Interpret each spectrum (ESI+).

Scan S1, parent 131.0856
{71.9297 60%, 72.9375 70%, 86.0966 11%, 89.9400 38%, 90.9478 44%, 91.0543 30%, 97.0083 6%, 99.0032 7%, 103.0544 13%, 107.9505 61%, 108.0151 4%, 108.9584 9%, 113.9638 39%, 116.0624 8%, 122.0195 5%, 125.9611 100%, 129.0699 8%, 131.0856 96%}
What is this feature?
Losses from the precursor: C2H4 to 103.0544. Low-mass fragments fit 129.0699 C10H9+, 103.0544 C8H7+, 91.0543 C7H7+. No confident formula. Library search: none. Retention time: 116 s.

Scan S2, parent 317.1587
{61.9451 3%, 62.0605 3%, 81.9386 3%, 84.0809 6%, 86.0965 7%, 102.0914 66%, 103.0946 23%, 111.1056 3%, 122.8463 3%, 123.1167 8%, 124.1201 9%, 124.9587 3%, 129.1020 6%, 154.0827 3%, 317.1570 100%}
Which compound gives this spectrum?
Low-mass fragments fit 129.1020 C6H13N2O+, 123.1167 C9H15+, 102.0914 C5H12NO+, 86.0965 C5H12N+, 84.0809 C5H10N+. No confident formula. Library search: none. Retention time: 118 s.

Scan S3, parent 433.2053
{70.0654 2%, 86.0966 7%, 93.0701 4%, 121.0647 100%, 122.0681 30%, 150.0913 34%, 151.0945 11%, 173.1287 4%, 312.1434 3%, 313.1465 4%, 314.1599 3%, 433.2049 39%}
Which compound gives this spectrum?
Low-mass fragments fit 150.0913 C9H12NO+, 121.0647 C8H9O+, 86.0966 C5H12N+. No confident formula. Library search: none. Retention time: 142 s.

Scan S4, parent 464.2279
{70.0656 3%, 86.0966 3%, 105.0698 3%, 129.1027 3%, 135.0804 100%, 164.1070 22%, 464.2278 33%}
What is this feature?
Ion formula probably C24H34NO8+. Retention time: 147 s.
Fragment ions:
  135.0804: C9H11O+
  164.1070: C10H14NO+
  464.2278: C24H34NO8+ precursor

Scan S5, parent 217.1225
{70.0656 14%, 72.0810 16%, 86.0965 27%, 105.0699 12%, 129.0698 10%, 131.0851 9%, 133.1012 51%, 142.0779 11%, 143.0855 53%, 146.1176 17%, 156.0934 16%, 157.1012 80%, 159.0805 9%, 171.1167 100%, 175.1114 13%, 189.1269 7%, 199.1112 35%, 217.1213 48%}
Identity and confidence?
Losses from the precursor: H2O to 199.1112, C2H2O to 175.1114, CH2O2 to 171.1167, C2H4O2 to 157.1012. Low-mass fragments fit 171.1167 C13H15+, 157.1012 C12H13+, 143.0855 C11H11+, 133.1012 C10H13+, 131.0851 C10H11+, 129.0698 C10H9+, 105.0699 C8H9+, 86.0965 C5H12N+, 72.0810 C4H10N+, 70.0656 C4H8N+. No confident formula. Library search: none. Retention time: 140 s.

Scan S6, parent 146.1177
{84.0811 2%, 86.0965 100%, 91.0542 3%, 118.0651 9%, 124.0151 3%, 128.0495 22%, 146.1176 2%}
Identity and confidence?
Ion formula C7H16NO2+; adduct and structure open. Likely class: Carboxylic acids and derivatives. This scan alone may not settle the call. Retention time: 124 s.
Fragment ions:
  86.0965: C5H12N+ (loss of C2H4O2)
  146.1176: C7H16NO2+ precursor

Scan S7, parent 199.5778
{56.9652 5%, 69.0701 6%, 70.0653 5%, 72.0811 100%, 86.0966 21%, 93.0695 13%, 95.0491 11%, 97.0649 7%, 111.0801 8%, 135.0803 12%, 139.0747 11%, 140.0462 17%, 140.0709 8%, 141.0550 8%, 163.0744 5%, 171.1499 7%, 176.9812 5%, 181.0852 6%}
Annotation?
No confident formula. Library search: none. Retention time: 111 s.

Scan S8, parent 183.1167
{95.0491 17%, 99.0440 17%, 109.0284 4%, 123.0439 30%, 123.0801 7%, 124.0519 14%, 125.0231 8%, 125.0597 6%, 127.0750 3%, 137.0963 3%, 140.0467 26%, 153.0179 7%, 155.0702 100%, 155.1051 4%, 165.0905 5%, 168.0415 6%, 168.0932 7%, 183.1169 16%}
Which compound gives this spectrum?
Ion formula probably C14H15+. This scan alone may not settle the call. Some main peaks are unassigned, so the spectrum may be mixed. Retention time: 110 s.

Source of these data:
Source given for the study: environmental samples
Acquired on: Q Exactive
Preparation in this study: Extraction in 7:3 MeOH:water (bulk) or 9:1 ethanol:water (swabs), Oasis HLB SPE, Vanquish UHPLC Kinetex C18, Q Exactive positive-mode DDA.
Method: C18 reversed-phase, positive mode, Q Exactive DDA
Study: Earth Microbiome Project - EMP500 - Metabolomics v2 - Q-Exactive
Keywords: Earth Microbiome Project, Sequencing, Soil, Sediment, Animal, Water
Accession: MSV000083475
